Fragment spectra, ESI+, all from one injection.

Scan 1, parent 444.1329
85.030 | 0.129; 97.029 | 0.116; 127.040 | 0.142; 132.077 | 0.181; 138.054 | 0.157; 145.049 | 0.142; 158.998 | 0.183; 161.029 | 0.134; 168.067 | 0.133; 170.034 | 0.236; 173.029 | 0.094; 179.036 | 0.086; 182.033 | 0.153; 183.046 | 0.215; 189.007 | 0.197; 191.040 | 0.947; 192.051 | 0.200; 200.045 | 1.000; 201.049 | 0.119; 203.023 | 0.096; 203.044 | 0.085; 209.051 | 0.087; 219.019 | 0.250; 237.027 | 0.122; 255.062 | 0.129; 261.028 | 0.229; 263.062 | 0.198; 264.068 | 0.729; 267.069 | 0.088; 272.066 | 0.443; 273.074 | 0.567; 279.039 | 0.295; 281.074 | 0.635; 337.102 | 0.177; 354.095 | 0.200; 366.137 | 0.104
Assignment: Mass differences fit C6H12O6 to 264.068. Small ions: 85.030 C4H5O2+. Formula: undetermined. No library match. Eluted at 0.3 min.

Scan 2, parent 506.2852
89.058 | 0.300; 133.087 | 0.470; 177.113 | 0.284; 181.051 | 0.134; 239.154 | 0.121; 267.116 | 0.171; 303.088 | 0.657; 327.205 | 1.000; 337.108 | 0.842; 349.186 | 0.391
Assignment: Ion formula probably C20H44NO13+. Class: Organooxygen compounds. This scan alone may not settle the call. Estimated probability 0.89. Eluted at 2.4 min.
Fragment ions: 181.051 C9H9O4+; 177.113 C8H17O4+; 133.087 C6H13O3+; 89.058 C4H9O2+

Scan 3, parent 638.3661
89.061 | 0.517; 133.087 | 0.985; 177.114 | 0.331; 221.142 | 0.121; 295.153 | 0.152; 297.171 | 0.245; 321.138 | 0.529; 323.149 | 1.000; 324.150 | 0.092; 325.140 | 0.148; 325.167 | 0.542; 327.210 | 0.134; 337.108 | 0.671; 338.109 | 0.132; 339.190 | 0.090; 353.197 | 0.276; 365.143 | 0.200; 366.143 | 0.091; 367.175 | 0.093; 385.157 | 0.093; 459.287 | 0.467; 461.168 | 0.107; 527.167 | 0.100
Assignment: Ion formula probably C26H56NO16+. This scan alone may not settle the call. Estimated probability 0.78. Eluted at 3.0 min.
Fragment ions: 337.108 C20H17O5+; 327.210 C25H27+; 325.167 C17H25O6+; 323.149 C17H23O6+; 297.171 C16H25O5+; 295.153 C16H23O5+; 177.114 C8H17O4+; 133.087 C6H13O3+; 89.061 C4H9O2+

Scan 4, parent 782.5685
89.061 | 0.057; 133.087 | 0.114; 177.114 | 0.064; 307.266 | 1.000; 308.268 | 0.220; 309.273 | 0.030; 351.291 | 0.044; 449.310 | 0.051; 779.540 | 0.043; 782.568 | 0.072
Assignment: Likely the lipid PC 34:1 (C42H82NO8P, [M+Na]+). Another ion of the same compound would help confirm this. Estimated probability 0.77. Eluted at 8.0 min.
Fragment ions: 782.568 C42H82NNaO8P+ precursor; 307.266 C20H35O2+

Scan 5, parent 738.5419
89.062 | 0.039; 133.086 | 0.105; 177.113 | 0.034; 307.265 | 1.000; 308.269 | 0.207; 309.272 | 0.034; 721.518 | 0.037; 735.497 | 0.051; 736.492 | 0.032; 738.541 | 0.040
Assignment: Tentatively CCCCCC=CCC=CCCCCCCCC(=O)OCCOCCOCCOCCOCCOCCOCCOCCOCCOCCO or a related isomer (C38H72O12, [M+NH4]+). This scan alone may not settle the call. Estimated probability 0.63. Eluted at 8.0 min.
Chance of each structure for C38H72O12 [M+NH4]+: 0.63 CCCCCC=CCC=CCCCCCCCC(=O)OCCOCCOCCOCCOCCOCCOCCOCCOCCOCCO; 0.37 other
Fragment ions: 738.541 C38H76NO12+ precursor; 307.265 C20H35O2+; 133.086 C6H13O3+

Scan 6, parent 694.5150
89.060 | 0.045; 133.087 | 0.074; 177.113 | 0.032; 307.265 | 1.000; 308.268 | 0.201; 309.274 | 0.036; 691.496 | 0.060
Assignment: Ion formula probably C34H73NNaO11+. Another ion of the same compound would help confirm this. Estimated probability 0.55. Eluted at 8.1 min.
Fragment ions: 307.265 C20H35O2+; 133.087 C6H13O3+; 89.060 C4H9O2+

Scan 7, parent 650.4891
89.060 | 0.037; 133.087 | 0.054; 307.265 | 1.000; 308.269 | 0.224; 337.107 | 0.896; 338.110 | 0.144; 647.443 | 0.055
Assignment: Ion formula probably C32H69NNaO10+. Another ion of the same compound would help confirm this. Eluted at 8.1 min.

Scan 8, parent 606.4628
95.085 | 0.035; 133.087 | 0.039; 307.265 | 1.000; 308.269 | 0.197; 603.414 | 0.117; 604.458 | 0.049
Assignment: Ion C32H64NO9+, likely [M+NH4]+ of C32H60O9; structure open. Estimated probability 0.78. Eluted at 8.1 min.
Chance of each structure for C32H60O9 [M+NH4]+: 0.21 CCCCCC=CCC=CCCCCCCCC(=O)OCCOCCOCCOCCOCCOCCOCCO (in silico); 0.79 other
Fragment ions: 307.265 C20H35O2+

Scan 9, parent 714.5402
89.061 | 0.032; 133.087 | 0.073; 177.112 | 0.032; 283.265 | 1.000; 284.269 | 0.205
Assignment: [M+NH4]+ of C36H72O12; probably CCCCCCCCCCCCCCCC(=O)OCCOCCOCCOCCOCCOCCOCCOCCOCCOCCO or a near isomer. Class: Fatty Acyls. Estimated probability 0.74. Eluted at 8.3 min.
Chance of each structure for C36H72O12 [M+NH4]+: 0.74 CCCCCCCCCCCCCCCC(=O)OCCOCCOCCOCCOCCOCCOCCOCCOCCOCCO; 0.26 other
Fragment ions: 283.265 C18H35O2+; 133.087 C6H13O3+

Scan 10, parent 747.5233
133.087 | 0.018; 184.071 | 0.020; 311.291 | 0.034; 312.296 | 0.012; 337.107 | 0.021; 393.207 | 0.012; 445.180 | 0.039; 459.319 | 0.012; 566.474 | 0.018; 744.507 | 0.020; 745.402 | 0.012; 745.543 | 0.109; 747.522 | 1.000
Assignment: Ion formula C38H76NaO12+; adduct and structure open. Another ion of the same compound would help confirm this. Eluted at 9.0 min.

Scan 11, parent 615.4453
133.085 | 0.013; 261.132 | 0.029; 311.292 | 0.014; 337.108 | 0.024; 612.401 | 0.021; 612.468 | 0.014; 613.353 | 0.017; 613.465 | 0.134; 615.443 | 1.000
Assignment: Ion formula C32H64NaO9+; adduct and structure open. Another ion of the same compound would help confirm this. Eluted at 9.0 min.

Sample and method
Organism or sample type: Homo sapiens
Mass spectrometer: maXis
Preparation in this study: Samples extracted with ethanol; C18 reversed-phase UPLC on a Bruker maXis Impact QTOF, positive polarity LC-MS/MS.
Clinical group: healthy late preterm infant
Method: C18 RP-UPLC maXis Impact positive mode
Material: feces
Keywords: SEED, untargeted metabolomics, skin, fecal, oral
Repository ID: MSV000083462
